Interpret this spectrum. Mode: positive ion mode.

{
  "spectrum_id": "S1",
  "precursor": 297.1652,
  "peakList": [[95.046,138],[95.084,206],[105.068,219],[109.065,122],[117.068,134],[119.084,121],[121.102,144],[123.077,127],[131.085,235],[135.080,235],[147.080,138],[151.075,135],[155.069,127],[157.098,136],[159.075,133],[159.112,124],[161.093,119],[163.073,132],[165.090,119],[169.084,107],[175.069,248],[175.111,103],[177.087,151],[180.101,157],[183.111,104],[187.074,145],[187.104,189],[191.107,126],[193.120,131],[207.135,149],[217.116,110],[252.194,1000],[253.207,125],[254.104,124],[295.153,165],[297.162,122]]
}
Small ions: 131.085 C10H11+, 109.065 C7H9O+. tR 3.1 min.

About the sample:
Species: Atta texana
Acquired on: maXis
This injection: material: fungus garden; setting: fungus garden layer B; extract: dichloromethane-methanol (2:1); method: C18 reversed phase LC, maXis Q-TOF, ESI positive
Dataset: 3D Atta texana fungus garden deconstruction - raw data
Keywords: Atta texana, Fungus-growing Atta texana
